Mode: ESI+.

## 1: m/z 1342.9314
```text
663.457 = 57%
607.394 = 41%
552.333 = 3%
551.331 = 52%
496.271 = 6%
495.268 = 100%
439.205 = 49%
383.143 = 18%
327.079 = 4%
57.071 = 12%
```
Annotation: [2M+NH4]+ of C42H63O4P, probably Tris(2,4-di-tert-butylphenyl)phosphate, CC(C)(C)c1ccc(OP(=O)(Oc2ccc(C(C)(C)C)cc2C(C)(C)C)Oc2ccc(C(C)(C)C)cc2C(C)(C)C)c(C(C)(C)C)c1. Likely class: Organic phosphoric acids and derivatives. This ion alone may not settle the call. Retention time: 243 s.
Annotated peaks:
- 57.071 C4H9+ from *C(C)(C)C
- 327.079 C18H16O4P+
- 383.143 C22H24O4P+
- 439.205 C26H32O4P+

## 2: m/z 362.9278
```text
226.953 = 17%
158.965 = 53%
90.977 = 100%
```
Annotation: Likely inorganic or metal-containing ion. Retention time: 245 s.

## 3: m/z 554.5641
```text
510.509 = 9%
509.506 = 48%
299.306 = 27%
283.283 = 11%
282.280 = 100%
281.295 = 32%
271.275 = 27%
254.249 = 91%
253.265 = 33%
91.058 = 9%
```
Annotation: Mass differences fit C2H7N to 509.506. Formula candidates: C34H72N3O2+ (73% of fragment height). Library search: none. Retention time: 246 s.

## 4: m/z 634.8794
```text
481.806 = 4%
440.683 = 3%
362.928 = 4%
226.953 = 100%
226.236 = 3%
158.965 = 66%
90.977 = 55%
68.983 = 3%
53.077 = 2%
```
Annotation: Likely inorganic or metal-containing ion. Retention time: 248 s.

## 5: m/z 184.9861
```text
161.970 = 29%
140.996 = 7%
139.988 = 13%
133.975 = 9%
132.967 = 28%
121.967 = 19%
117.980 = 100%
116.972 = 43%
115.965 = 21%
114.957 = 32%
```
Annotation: Likely inorganic or metal-containing ion. Retention time: 251 s.

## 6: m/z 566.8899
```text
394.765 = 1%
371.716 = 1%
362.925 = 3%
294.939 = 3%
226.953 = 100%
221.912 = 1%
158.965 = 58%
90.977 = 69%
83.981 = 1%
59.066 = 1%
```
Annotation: Likely inorganic or metal-containing ion. Retention time: 253 s.

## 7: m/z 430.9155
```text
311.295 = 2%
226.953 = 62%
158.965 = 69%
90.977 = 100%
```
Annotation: Likely salt cluster ion: C6H6O12Na7+. Retention time: 253 s.

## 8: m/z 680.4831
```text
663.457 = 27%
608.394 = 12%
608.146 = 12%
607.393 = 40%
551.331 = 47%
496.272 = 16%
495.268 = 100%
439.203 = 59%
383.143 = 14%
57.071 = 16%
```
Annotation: [M+NH4]+ of C42H63O4P, probably Tris(2,4-di-tert-butylphenyl)phosphate, CC(C)(C)c1ccc(OP(=O)(Oc2ccc(C(C)(C)C)cc2C(C)(C)C)Oc2ccc(C(C)(C)C)cc2C(C)(C)C)c(C(C)(C)C)c1. Likely class: Organic phosphoric acids and derivatives. Retention time: 254 s.
Annotated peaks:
- 57.071 C4H9+ from *C(C)(C)C
- 383.143 C22H24O4P+
- 495.268 C30H40O4P+
- 551.331 C34H48O4P+
- 607.393 C38H56O4P+ (loss of C4H11N)
- 663.457 C42H64O4P+ (loss of NH3)
Ranked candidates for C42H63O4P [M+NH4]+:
- Tris(2,4-di-tert-butylphenyl)phosphate, CC(C)(C)c1ccc(OP(=O)(Oc2ccc(C(C)(C)C)cc2C(C)(C)C)Oc2ccc(C(C)(C)C)cc2C(C)(C)C)c(C(C)(C)C)c1 (0.84)
- other (0.16)

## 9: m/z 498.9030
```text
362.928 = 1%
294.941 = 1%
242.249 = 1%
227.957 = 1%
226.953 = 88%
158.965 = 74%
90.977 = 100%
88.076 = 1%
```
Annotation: Likely salt cluster ion: C7H3O10F6Na6+. Retention time: 256 s.

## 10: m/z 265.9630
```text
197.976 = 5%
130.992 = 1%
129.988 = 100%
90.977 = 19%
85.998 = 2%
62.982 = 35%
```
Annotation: Likely inorganic or metal-containing ion. Retention time: 258 s.

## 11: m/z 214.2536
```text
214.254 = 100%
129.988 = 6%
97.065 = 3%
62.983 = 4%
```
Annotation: Ion formula C14H32N+; adduct and structure open. Retention time: 260 s.

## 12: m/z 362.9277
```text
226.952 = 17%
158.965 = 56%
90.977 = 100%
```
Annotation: Likely salt cluster ion: C5H5O10Na6+. Retention time: 260 s.

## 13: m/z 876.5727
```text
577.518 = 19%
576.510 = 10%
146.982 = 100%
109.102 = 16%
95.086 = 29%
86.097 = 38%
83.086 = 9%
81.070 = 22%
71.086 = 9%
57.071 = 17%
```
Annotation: Fragments with one fitting formula: 109.102 C8H13+, 95.086 C7H11+, 86.097 C5H12N+, 83.086 C6H11+, 81.070 C6H9+, 71.086 C5H11+, 57.071 C4H9+. Formula: undetermined. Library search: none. Retention time: 264 s.

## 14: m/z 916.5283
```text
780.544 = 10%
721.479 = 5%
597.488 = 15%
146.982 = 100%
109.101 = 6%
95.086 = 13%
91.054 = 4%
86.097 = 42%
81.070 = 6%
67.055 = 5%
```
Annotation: Fragments with one fitting formula: 109.101 C8H13+, 95.086 C7H11+, 86.097 C5H12N+, 81.070 C6H9+, 67.055 C5H7+. Formula: undetermined. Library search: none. Retention time: 264 s.

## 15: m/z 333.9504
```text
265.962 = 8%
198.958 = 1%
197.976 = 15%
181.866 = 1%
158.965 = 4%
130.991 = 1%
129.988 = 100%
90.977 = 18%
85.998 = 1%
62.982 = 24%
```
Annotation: Likely inorganic or metal-containing ion. Retention time: 267 s.
